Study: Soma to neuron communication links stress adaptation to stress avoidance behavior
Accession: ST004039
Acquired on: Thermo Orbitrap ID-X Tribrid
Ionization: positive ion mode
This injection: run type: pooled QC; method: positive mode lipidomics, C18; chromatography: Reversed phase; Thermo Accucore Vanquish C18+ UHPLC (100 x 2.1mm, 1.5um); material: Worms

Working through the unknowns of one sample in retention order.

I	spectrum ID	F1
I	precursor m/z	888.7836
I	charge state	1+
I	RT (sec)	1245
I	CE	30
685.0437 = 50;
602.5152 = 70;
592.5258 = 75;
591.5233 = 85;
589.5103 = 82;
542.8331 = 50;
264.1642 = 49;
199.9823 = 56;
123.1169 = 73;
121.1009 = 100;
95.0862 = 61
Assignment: Ion formula probably C56H104NO6+. What was isolated is the M+2 isotope of that ion.

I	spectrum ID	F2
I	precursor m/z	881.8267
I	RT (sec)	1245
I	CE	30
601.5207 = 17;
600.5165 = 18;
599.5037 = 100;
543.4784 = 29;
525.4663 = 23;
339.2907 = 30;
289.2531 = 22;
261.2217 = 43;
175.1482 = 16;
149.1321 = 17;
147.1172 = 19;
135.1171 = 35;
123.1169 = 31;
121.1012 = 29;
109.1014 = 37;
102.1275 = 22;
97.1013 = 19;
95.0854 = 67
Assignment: Ion formula probably C54H109N2O6+. Another ion of the same compound would help confirm this.
Peak formulas, by exact mass: m/z 95.0854 C7H11+; m/z 97.1013 C7H13+; m/z 102.1275 C6H16N+; m/z 109.1014 C8H13+; m/z 121.1012 C9H13+; m/z 123.1169 C9H15+; m/z 135.1171 C10H15+; m/z 147.1172 C11H15+; m/z 149.1321 C11H17+; m/z 175.1482 C13H19+; m/z 261.2217 C18H29O+; m/z 339.2907 C24H37N+•

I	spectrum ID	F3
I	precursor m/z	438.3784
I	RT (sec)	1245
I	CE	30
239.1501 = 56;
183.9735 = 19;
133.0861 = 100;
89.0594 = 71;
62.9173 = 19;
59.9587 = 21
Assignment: Likely formula C23H48O6 ([M+NH4]+, ion C23H52NO6+).
Chance of each structure for C23H48O6 [M+NH4]+: 2-[2-[2-[2-(2-tridecoxyethoxy)ethoxy]ethoxy]ethoxy]ethanol, CCCCCCCCCCCCCOCCOCCOCCOCCOCCO: 0.15; CCCCCCCCCCCC(C)OCCOCCOCCOCCOCCO (in silico): 0.05; other: 0.80

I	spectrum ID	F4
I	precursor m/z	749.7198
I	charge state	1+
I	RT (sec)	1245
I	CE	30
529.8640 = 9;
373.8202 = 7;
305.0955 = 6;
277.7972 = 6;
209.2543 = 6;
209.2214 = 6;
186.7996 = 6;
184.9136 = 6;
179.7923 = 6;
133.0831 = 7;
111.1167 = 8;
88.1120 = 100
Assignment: By mass alone: 111.1167 C8H15+, 88.1120 C5H14N+.

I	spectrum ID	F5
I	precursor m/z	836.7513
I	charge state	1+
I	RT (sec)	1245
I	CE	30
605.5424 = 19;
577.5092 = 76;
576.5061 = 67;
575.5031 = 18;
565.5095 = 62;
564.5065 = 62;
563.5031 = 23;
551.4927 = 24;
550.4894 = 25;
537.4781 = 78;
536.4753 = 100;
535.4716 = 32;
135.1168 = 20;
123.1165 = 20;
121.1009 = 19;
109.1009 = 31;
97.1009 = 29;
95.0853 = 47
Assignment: By mass alone: 135.1168 C10H15+, 123.1165 C9H15+, 121.1009 C9H13+, 109.1009 C8H13+, 97.1009 C7H13+, 95.0853 C7H11+.

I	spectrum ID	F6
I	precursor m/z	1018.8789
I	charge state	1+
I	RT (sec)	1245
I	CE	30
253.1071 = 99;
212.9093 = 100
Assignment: Ion formula probably C66H116NO6+. This scan alone may not settle the call. Some main peaks are unassigned, so the spectrum may be mixed.

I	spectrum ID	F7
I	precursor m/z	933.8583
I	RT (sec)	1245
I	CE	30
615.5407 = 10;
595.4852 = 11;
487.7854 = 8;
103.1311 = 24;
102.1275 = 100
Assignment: Ion formula probably C58H113N2O6+. Another ion of the same compound would help confirm this.
Peak formulas, by exact mass: m/z 102.1275 C6H16N+

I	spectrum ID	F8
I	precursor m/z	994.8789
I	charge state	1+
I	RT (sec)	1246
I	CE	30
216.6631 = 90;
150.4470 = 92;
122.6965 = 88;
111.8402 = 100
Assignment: Ion formula probably C64H116NO6+. This scan alone may not settle the call. Some main peaks are unassigned, so the spectrum may be mixed.

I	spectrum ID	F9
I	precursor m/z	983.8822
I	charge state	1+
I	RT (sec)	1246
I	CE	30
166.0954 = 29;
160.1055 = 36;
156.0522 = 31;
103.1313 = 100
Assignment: Ion formula probably C63H116NO6+. What was isolated is the M+1 isotope of that ion.

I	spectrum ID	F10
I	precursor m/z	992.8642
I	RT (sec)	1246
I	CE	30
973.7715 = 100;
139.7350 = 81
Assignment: Ion formula C64H114NO6+; adduct and structure open. This scan alone may not settle the call. Some main peaks are unassigned, so the spectrum may be mixed.

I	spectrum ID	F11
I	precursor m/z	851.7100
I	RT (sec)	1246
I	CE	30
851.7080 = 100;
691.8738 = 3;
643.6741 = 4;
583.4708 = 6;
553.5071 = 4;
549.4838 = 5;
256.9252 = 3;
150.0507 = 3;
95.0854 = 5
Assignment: Likely formula C53H96O6 ([M+Na]+, ion C53H96NaO6+). This scan alone may not settle the call.
Peak formulas, by exact mass: m/z 95.0854 C7H11+; m/z 549.4838 C33H66NaO4+; m/z 583.4708 C38H63O4+; m/z 643.6741 C45H87O+; m/z 851.7080 C53H96NaO6+ precursor

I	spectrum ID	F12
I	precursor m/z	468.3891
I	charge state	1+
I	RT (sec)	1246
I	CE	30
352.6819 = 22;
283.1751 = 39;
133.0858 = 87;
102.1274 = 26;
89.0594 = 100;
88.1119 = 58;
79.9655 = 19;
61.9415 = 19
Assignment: Ion formula probably C24H54NO7+. Class: Organooxygen compounds.
Peak formulas, by exact mass: m/z 283.1751 C12H27O7+

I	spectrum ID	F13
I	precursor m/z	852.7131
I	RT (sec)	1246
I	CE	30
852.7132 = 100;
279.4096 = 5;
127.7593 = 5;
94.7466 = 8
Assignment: Ion formula probably C53H96NaO6+. What was isolated is the M+1 isotope of that ion. The spectrum may be mixed.

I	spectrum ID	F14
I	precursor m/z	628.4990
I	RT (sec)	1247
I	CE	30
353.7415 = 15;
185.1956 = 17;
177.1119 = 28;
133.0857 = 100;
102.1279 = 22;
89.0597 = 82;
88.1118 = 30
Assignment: By mass alone: 133.0857 C6H13O3+, 102.1279 C6H16N+, 89.0597 C4H9O2+, 88.1118 C5H14N+.

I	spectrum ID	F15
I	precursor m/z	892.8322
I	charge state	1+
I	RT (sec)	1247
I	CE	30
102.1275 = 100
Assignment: Ion formula probably C56H110NO6+.

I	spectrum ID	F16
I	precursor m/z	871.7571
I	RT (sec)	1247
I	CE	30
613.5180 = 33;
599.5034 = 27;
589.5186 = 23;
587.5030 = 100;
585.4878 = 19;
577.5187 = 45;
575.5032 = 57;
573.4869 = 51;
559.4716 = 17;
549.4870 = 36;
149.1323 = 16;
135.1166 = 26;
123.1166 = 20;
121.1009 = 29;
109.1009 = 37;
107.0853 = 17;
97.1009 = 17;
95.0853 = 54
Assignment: Ion formula probably C55H100NO6+.

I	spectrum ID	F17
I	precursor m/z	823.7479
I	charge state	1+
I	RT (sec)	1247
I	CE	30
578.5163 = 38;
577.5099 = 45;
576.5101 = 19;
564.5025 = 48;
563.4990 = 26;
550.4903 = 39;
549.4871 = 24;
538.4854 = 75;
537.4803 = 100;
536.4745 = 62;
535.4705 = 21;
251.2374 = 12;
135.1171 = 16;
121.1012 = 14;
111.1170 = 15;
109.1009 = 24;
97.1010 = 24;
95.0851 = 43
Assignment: Ion formula C50H99N2O6+; adduct and structure open. Another ion of the same compound would help confirm this.

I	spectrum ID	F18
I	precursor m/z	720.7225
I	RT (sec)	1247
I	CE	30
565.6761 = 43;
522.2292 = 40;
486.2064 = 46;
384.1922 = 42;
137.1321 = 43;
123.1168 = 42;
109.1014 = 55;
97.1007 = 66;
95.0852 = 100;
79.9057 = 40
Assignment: Ion formula probably C47H94NO3+.
Peak formulas, by exact mass: m/z 95.0852 C7H11+; m/z 97.1007 C7H13+; m/z 109.1014 C8H13+; m/z 123.1168 C9H15+; m/z 137.1321 C10H17+
Chance of each structure for C47H90O3 [M+NH4]+: [(Z)-29-hydroxynonacos-8-enyl] (Z)-octadec-9-enoate, CCCCCCCCC=CCCCCCCCC(=O)OCCCCCCCC=CCCCCCCCCCCCCCCCCCCCCO: 0.10; other: 0.90

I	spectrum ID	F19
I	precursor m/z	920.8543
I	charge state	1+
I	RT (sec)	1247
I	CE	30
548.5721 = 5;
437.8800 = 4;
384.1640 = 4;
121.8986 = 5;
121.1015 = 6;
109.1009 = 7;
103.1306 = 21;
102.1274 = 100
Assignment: Ion formula probably C58H112NO6+. What was isolated is the M+2 isotope of that ion.

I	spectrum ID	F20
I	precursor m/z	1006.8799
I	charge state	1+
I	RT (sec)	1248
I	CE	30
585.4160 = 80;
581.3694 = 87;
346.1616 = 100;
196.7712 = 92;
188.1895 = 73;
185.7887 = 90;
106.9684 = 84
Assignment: Ion formula probably C65H116NO6+. Some main peaks are unassigned, so the spectrum may be mixed.

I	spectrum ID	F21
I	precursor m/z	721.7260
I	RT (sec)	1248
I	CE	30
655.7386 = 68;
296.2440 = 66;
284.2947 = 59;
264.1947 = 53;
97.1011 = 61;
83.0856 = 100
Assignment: Ion formula probably C47H94NO3+. What was isolated is the M+1 isotope of that ion.

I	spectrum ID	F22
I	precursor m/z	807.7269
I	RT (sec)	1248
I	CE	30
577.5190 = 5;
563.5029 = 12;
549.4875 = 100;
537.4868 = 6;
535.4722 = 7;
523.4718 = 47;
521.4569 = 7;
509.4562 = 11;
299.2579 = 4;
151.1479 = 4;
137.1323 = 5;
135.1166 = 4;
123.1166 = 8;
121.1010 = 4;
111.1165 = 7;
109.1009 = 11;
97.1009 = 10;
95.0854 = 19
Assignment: Ion formula probably C50H96NO6+. The spectrum may be mixed.

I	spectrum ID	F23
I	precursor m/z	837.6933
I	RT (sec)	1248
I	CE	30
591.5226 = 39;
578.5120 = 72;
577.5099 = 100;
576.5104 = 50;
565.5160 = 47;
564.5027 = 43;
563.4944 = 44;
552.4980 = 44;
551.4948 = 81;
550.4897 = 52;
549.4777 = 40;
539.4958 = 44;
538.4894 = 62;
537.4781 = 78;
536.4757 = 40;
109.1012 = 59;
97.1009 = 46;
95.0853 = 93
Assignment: Ion formula C52H94NaO6+; adduct and structure open.

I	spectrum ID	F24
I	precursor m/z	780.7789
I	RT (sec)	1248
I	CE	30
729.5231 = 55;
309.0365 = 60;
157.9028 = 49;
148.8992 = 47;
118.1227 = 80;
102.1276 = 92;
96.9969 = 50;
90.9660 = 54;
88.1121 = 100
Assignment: Ion formula probably C50H102NO4+. This scan alone may not settle the call.

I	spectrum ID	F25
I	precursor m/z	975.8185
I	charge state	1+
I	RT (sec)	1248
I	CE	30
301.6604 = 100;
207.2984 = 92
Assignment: Ion formula probably C63H108NO6+. What was isolated is the M+1 isotope of that ion.
